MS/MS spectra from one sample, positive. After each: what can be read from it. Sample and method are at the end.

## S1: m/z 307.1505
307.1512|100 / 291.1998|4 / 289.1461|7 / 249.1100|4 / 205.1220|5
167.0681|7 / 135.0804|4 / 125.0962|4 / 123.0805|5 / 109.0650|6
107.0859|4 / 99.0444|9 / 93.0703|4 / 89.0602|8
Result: Ion C15H24NaO5+, likely [M+Na]+ of C15H24O5; structure open. Elutes at 2.5 min.
Assigned peaks: m/z 89.0602 C4H9O2+; m/z 93.0703 C7H9+; m/z 99.0444 C5H7O2+; m/z 107.0859 C8H11+; m/z 109.0650 C7H9O+; m/z 125.0962 C8H13O+; m/z 135.0804 C9H11O+; m/z 167.0681 C7H12NaO3+; m/z 205.1220 C13H17O2+; m/z 249.1100 C12H18NaO4+ (loss of C3H6O); m/z 307.1512 precursor

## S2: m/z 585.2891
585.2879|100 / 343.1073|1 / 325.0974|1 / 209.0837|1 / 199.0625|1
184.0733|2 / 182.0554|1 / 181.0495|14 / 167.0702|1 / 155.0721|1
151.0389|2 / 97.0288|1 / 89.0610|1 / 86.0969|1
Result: Tentatively dodecaethylene glycol, OCCOCCOCCOCCOCCOCCOCCOCCOCCOCCOCCOCCO (C24H50O13, [M+K]+). This ion alone may not settle the call. Elutes at 2.4 min.
Assigned peaks: m/z 97.0288 C5H5O2+; m/z 151.0389 C8H7O3+; m/z 167.0702 C9H11O3+; m/z 181.0495 C9H9O4+; m/z 184.0733 C9H12O4+•; m/z 585.2879 precursor

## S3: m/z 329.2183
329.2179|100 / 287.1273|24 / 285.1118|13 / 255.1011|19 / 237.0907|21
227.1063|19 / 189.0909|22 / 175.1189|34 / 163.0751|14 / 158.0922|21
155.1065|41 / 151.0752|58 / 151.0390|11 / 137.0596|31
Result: Ion formula probably C15H29N4O4+. This spectrum alone may not be enough to confirm it. Elutes at 2.5 min.
Assigned peaks: m/z 137.0596 C8H9O2+; m/z 151.0390 C8H7O3+; m/z 151.0752 C9H11O2+; m/z 155.1065 C9H15O2+; m/z 158.0922 C6H12N3O2+; m/z 163.0751 C10H11O2+; m/z 175.1189 C6H15N4O2+; m/z 189.0909 C12H13O2+; m/z 329.2179 precursor

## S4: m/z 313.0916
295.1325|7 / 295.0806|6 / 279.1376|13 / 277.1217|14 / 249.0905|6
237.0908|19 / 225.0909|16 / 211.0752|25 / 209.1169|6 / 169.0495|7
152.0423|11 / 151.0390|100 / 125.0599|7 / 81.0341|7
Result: Ion formula probably C14H17O8+. Elutes at 2.4 min.
Assigned peaks: m/z 81.0341 C5H5O+; m/z 125.0599 C7H9O2+; m/z 151.0390 C8H7O3+; m/z 169.0495 C8H9O4+; m/z 295.0806 C14H15O7+ (loss of H2O)

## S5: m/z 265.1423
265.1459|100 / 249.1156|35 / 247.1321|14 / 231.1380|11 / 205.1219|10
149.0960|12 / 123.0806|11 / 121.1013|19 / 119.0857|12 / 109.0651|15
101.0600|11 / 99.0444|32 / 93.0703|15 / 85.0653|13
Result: Neutral losses: H2O to 247.1321, C2H4O2 to 205.1219, C6H10O4 to 119.0857. Fragments with one fitting formula: 121.1013 C9H13+, 119.0857 C9H11+, 109.0651 C7H9O+, 101.0600 C5H9O2+, 99.0444 C5H7O2+, 93.0703 C7H9+, 85.0653 C5H9O+. No formula scored well. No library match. Elutes at 2.4 min.

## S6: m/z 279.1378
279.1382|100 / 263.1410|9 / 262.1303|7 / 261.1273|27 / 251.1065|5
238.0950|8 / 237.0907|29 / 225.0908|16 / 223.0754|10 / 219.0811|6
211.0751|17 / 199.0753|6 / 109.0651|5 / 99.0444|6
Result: Ion C19H19O2+, likely [M+H]+ of C19H18O2; structure open. Elutes at 2.5 min.
Candidates for C19H18O2 [M+H]+, with the chance of each: Oc1ccc2cc1-c1cc(ccc1O)CCC=CC=CC2 25%; other 75%
Assigned peaks: m/z 99.0444 C5H7O2+; m/z 109.0651 C7H9O+; m/z 199.0753 C13H11O2+ (loss of C6H8); m/z 211.0751 C14H11O2+ (loss of C5H8); m/z 219.0811 C16H11O+ (loss of C3H8O); m/z 223.0754 C15H11O2+ (loss of C4H8); m/z 225.0908 C15H13O2+ (loss of C4H6); m/z 237.0907 C16H13O2+ (loss of C3H6); m/z 251.1065 C17H15O2+ (loss of C2H4); m/z 261.1273 C19H17O+ (loss of H2O); m/z 279.1382 precursor

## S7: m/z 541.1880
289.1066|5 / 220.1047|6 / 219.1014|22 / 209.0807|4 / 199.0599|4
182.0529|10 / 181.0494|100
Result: Ranked ion formulas (unconfirmed): C20H33N2O15+ (93% of fragment height). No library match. Elutes at 2.5 min.

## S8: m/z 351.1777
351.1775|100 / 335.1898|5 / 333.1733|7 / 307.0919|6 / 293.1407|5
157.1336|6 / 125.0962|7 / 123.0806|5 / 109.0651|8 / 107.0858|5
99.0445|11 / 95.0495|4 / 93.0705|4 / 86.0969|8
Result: Fragments with one fitting formula: 109.0651 C7H9O+, 107.0858 C8H11+, 99.0445 C5H7O2+, 95.0495 C6H7O+, 93.0705 C7H9+, 86.0969 C5H12N+. No formula scored well. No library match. Elutes at 2.5 min.

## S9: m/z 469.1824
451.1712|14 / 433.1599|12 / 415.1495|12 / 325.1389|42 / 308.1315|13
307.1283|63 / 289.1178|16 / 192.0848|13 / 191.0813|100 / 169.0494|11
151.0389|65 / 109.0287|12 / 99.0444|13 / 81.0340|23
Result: Neutral losses: H2O to 451.1712, 3 H2O to 415.1495, C6H12O6 to 289.1178. Fragments with one fitting formula: 109.0287 C6H5O2+, 99.0444 C5H7O2+, 81.0340 C5H5O+. Ranked ion formulas (unconfirmed): C22H33N2O5S2+ (100% of fragment height). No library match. Elutes at 2.5 min.

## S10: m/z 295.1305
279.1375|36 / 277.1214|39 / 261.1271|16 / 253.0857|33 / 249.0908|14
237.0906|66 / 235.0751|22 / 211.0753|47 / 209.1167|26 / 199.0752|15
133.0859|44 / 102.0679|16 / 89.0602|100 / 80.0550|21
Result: Ion formula probably C19H19O3+. This spectrum alone may not be enough to confirm it. Elutes at 2.5 min.
Assigned peaks: m/z 199.0752 C13H11O2+ (loss of C6H8O); m/z 211.0753 C14H11O2+ (loss of C5H8O); m/z 235.0751 C16H11O2+ (loss of C3H8O); m/z 237.0906 C16H13O2+ (loss of C3H6O); m/z 249.0908 C17H13O2+ (loss of C2H6O); m/z 253.0857 C16H13O3+ (loss of C3H6); m/z 277.1214 C19H17O2+ (loss of H2O)

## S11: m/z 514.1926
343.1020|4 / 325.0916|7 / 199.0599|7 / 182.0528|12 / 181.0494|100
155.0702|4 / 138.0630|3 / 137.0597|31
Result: [M+NH4]+ of C23H28O12; a weak lead is COc1cc(CO)ccc1OC1OC(COC(=O)c2cc(OC)c(O)c(OC)c2)C(O)C(O)C1O or something close to it. Elutes at 2.5 min.
Candidates for C23H28O12 [M+NH4]+, with the chance of each: COc1cc(CO)ccc1OC1OC(COC(=O)c2cc(OC)c(O)c(OC)c2)C(O)C(O)C1O 58%; other 42%
Assigned peaks: m/z 137.0597 C8H9O2+; m/z 181.0494 C9H9O4+; m/z 199.0599 C9H11O5+; m/z 325.0916 C15H17O8+; m/z 343.1020 C15H19O9+

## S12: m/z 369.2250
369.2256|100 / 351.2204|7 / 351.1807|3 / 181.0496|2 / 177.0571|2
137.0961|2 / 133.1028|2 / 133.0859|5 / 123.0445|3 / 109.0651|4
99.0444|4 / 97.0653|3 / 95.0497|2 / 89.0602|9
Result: Ion formula probably C20H33O6+. A better scan would help confirm this. Elutes at 2.4 min.
Candidates for C20H32O6 [M+H]+, with the chance of each: Platenolide A, CCC1CC(C)C(=O)C=CC=CCC(C)OC(=O)CC(O)C(OC)C1O 9%; Picronolide, CCC1OC(=O)C(C)C(=O)C(C)C(O)C(C)CC(C)C(=O)C=CC1(C)O 6%; other 85%
Assigned peaks: m/z 89.0602 C4H9O2+; m/z 95.0497 C6H7O+; m/z 97.0653 C6H9O+; m/z 99.0444 C5H7O2+; m/z 109.0651 C7H9O+; m/z 123.0445 C7H7O2+; m/z 133.0859 C6H13O3+; m/z 137.0961 C9H13O+; m/z 181.0496 C9H9O4+; m/z 369.2256 precursor

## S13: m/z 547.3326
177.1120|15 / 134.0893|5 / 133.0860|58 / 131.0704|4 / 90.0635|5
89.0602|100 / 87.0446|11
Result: [M+H]+ of C24H50O13, probably dodecaethylene glycol, OCCOCCOCCOCCOCCOCCOCCOCCOCCOCCOCCOCCO. Elutes at 2.4 min.
Candidates for C24H50O13 [M+H]+, with the chance of each: dodecaethylene glycol, OCCOCCOCCOCCOCCOCCOCCOCCOCCOCCOCCOCCO 84%; other 16%
Assigned peaks: m/z 87.0446 C4H7O2+; m/z 89.0602 C4H9O2+; m/z 133.0860 C6H13O3+; m/z 177.1120 C8H17O4+

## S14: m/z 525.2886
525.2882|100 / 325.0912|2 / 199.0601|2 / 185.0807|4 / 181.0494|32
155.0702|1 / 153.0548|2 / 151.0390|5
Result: [M+Na]+ of C22H46O12, probably undecaethylene glycol, OCCOCCOCCOCCOCCOCCOCCOCCOCCOCCOCCO. This ion alone may not settle the call. Elutes at 2.4 min.
Assigned peaks: m/z 151.0390 C8H7O3+; m/z 153.0548 C8H9O3+; m/z 181.0494 C9H9O4+; m/z 185.0807 C9H13O4+; m/z 199.0601 C9H11O5+; m/z 525.2882 precursor

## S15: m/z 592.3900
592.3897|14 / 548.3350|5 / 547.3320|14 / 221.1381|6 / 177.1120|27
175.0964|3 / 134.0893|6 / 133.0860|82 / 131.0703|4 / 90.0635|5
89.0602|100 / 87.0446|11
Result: Ion C26H58NO13+, likely [M+NH4]+ of C26H54O13; structure open. Class: Organooxygen compounds. Elutes at 2.4 min.
Candidates for C26H54O13 [M+NH4]+, with the chance of each: CCOCCOCCOCCOCCOCCOCCOCCOCCOCCOCCOCCOCCO 43%; OCCOCCOCCOCCOCCOCCCCOCCOCCOCCOCCOCCOCCO 5%; other 52%
Assigned peaks: m/z 87.0446 C4H7O2+; m/z 89.0602 C4H9O2+; m/z 131.0703 C6H11O3+; m/z 133.0860 C6H13O3+; m/z 177.1120 C8H17O4+; m/z 221.1381 C10H21O5+; m/z 547.3320 C24H51O13+ (loss of C2H7N); m/z 592.3897 precursor

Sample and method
Organism: Homo sapiens
MS platform: Q Exactive
This injection: material: skin swab
Dataset: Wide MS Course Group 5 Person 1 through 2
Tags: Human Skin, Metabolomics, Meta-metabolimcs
